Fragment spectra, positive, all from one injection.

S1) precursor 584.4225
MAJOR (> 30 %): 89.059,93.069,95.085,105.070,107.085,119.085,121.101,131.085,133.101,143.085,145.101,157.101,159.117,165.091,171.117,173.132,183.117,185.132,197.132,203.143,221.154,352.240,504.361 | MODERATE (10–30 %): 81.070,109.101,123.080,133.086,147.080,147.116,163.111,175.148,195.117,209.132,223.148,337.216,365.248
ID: Small ions: 165.091 C10H13O2+, 145.101 C11H13+, 119.085 C9H11+. Formula: undetermined. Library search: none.

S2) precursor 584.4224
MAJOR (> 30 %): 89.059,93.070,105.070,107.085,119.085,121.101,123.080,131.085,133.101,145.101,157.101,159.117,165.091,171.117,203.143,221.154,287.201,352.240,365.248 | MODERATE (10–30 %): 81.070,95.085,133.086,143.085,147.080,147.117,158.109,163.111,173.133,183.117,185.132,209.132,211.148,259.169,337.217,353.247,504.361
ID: Small ions: 165.091 C10H13O2+, 157.101 C12H13+, 145.101 C11H13+. Formula: undetermined. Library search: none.

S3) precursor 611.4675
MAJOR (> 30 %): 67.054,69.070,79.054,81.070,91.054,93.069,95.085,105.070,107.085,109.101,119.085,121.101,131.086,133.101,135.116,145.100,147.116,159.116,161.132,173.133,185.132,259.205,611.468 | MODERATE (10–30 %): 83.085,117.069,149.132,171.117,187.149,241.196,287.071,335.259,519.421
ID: Ion formula C39H63O5+; adduct and structure open. A better scan would help confirm this.

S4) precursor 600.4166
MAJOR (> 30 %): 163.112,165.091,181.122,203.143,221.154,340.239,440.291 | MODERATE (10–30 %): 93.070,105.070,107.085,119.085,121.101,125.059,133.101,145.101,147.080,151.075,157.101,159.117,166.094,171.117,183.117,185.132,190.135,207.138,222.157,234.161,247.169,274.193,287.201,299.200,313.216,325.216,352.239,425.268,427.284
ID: Small ions: 165.091 C10H13O2+, 163.112 C11H15O+, 119.085 C9H11+. Formula: undetermined. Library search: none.

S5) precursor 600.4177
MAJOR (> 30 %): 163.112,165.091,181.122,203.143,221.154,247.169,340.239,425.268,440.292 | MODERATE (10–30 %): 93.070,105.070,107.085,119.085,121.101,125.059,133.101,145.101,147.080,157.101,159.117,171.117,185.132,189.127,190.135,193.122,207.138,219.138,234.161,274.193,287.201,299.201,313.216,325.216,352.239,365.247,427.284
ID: Small ions: 165.091 C10H13O2+, 163.112 C11H15O+, 119.085 C9H11+. Formula candidates: C36H59NO4P+, score 0.13. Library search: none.

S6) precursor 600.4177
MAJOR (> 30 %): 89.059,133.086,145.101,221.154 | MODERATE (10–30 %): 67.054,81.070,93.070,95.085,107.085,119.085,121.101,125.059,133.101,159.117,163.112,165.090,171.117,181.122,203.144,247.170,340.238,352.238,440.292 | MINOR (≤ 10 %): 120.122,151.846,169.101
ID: Small ions: 145.101 C11H13+, 133.086 C6H13O3+, 89.059 C4H9O2+. Formula: undetermined. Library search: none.

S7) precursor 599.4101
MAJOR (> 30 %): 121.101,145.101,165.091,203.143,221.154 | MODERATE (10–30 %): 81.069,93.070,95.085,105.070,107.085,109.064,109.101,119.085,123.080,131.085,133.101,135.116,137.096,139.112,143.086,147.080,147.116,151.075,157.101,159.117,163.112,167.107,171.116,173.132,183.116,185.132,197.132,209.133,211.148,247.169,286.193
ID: Best ion formula, uncertain: C40H55O4+.

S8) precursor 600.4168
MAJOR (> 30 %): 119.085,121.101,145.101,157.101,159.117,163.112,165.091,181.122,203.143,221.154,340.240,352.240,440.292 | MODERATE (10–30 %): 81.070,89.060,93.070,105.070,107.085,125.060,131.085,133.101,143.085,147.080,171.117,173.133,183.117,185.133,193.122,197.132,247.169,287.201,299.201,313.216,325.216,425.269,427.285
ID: Small ions: 165.091 C10H13O2+, 145.101 C11H13+, 119.085 C9H11+. Formula: undetermined. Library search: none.

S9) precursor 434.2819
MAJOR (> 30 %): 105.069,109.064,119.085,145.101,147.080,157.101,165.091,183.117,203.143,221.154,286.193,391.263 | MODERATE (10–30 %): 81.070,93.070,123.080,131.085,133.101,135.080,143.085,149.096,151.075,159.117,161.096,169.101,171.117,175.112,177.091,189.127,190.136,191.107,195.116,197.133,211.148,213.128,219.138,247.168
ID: Small ions: 165.091 C10H13O2+, 119.085 C9H11+, 105.069 C8H9+. Formula candidates: C26H41ClNO2+, score 0.16. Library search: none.

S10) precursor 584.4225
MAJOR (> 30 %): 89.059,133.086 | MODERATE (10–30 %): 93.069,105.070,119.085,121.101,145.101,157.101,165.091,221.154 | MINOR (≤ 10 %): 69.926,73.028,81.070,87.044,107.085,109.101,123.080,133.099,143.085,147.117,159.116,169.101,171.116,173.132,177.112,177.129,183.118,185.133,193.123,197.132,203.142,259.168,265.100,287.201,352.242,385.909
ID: Small ions: 145.101 C11H13+, 133.086 C6H13O3+, 89.059 C4H9O2+. Formula: undetermined. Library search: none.

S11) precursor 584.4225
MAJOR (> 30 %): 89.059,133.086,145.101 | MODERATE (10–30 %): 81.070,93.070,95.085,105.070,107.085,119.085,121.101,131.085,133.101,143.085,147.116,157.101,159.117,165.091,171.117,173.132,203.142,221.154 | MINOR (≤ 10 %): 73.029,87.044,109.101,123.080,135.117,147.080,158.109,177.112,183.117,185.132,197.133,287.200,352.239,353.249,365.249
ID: Small ions: 145.101 C11H13+, 133.086 C6H13O3+, 89.059 C4H9O2+. Formula: undetermined. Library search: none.

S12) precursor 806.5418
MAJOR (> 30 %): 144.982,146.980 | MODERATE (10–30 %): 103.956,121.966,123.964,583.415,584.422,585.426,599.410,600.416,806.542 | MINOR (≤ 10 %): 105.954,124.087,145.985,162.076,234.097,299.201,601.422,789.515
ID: Best ion formula, uncertain: C45H76NO11+. A better scan would help confirm this. Much of the strong signal is not assigned to this ion.

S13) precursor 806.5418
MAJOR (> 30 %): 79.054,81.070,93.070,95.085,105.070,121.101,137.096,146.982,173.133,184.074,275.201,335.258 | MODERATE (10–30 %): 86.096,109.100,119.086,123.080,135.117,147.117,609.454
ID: Small ions: 137.096 C9H13O+, 95.085 C7H11+, 81.070 C6H9+. Formula: undetermined. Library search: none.

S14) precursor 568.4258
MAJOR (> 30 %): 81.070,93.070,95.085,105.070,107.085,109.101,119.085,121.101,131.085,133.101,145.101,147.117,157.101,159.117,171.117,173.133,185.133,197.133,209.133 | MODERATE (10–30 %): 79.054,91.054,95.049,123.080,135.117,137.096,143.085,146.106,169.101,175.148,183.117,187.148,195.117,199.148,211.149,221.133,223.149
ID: Best ion formula, uncertain: C40H55O2+. The selected precursor is its M+1 isotope peak.

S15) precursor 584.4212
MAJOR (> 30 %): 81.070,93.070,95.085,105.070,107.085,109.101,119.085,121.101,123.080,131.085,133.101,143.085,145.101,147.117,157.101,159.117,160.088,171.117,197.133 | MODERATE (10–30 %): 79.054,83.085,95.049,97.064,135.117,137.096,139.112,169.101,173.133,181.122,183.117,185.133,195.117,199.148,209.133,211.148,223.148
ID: Small ions: 145.101 C11H13+, 119.085 C9H11+, 105.070 C8H9+. Formula candidates: C38H54N3O2+, score 0.26. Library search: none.

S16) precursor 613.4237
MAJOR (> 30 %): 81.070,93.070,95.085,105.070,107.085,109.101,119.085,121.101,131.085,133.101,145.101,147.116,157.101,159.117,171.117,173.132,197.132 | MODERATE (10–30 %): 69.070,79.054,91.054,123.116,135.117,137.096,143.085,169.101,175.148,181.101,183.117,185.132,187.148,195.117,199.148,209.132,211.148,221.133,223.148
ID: Fragment formulas: 145.101 C11H13+, 133.101 C10H13+, 121.101 C9H13+, 119.085 C9H11+, 105.070 C8H9+, 93.070 C7H9+. Best ion formula, uncertain: C41H57O4+.
